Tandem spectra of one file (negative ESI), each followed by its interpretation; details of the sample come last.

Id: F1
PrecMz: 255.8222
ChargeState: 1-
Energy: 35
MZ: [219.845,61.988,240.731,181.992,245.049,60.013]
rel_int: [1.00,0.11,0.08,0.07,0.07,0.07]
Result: Reads as inorganic or metal-containing ion. A better scan would help confirm this. Elutes at 2.4 min.

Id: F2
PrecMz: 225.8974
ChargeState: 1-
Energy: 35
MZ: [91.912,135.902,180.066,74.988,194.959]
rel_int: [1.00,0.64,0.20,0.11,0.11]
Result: Reads as inorganic or metal-containing ion. A better scan would help confirm this. Elutes at 2.4 min.

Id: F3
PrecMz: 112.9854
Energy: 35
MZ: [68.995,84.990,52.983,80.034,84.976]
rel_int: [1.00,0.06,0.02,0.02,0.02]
ion: ["CF3- (CO2 lost)","CF3O- (CO lost)",null,null,null]
Result: Likely Trifluoroacetic acid, O=C(O)C(F)(F)F (C2HF3O2, [M-H]-). Class: Carboxylic acids and derivatives. Elutes at 2.4 min.
Possible structures for C2HF3O2 [M-H]- (probability): Trifluoroacetic acid, O=C(O)C(F)(F)F 0.77 | not listed 0.23

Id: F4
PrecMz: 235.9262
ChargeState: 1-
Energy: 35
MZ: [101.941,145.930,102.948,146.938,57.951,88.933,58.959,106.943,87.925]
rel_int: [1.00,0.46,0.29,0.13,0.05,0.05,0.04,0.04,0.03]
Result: Reads as inorganic or metal-containing ion. Elutes at 2.4 min.

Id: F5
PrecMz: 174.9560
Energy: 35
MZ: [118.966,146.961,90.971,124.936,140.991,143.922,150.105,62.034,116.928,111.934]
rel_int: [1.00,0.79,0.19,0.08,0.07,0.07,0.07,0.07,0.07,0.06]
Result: Likely calcium adduct ion: CaC3H3O6-. Elutes at 2.4 min.

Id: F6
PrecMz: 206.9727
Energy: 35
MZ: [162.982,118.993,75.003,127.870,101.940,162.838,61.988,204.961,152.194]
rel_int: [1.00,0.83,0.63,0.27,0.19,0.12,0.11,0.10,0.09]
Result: Reads as inorganic or metal-containing ion. A better scan would help confirm this. Elutes at 2.4 min.

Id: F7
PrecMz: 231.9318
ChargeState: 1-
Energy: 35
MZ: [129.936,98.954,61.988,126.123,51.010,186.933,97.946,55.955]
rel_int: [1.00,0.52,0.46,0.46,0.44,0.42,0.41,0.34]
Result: Reads as inorganic or metal-containing ion. Elutes at 2.4 min.

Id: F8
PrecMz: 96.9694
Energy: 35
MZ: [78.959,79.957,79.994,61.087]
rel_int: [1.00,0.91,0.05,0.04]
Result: Reads as inorganic or metal-containing ion. The spectrum may be mixed. Elutes at 2.4 min.

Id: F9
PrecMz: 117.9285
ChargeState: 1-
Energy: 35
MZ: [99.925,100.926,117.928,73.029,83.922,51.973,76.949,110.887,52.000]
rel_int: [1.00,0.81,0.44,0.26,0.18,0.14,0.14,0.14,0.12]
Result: Reads as inorganic or metal-containing ion. Elutes at 2.4 min.

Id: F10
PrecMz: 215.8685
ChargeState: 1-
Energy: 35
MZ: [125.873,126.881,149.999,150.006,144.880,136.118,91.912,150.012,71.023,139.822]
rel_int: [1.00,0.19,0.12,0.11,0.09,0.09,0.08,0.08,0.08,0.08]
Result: Reads as inorganic or metal-containing ion. Elutes at 2.4 min.

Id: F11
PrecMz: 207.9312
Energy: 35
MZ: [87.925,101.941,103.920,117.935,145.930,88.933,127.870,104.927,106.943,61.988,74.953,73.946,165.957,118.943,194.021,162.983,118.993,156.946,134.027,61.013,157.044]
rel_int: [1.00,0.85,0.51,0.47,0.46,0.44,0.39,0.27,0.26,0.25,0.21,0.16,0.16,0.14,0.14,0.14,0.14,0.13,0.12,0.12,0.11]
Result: Reads as inorganic or metal-containing ion. Elutes at 2.4 min.

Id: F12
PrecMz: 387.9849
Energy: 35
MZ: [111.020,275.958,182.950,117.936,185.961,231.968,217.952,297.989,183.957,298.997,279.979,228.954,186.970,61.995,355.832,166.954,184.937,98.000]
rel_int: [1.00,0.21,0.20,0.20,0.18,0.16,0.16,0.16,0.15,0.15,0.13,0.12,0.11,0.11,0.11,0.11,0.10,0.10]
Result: Reads as inorganic or metal-containing ion. Elutes at 2.5 min.

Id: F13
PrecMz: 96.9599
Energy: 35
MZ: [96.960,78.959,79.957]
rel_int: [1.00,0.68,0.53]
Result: Reads as inorganic or metal-containing ion. A better scan would help confirm this. Elutes at 2.5 min.

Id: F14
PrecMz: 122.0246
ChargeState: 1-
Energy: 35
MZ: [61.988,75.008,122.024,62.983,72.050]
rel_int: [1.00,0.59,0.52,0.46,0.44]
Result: Tentative composition C6H4NO2-. A better scan would help confirm this. Some main peaks are unassigned, so the spectrum may be mixed. Elutes at 2.5 min.

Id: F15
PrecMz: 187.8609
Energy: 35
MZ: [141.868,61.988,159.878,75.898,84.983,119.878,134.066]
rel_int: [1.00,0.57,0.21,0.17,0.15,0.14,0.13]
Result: Reads as inorganic or metal-containing ion. A better scan would help confirm this. Elutes at 2.5 min.

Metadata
Species: Vibrio cholerae
Mass spectrometer: Thermo Fusion Orbitrap
Study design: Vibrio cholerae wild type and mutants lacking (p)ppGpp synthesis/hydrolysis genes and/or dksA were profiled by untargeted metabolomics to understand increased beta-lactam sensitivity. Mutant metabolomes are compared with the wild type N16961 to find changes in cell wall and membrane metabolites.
Material: bacterial cells
Method: rp neg
Strain: N16961 background
Run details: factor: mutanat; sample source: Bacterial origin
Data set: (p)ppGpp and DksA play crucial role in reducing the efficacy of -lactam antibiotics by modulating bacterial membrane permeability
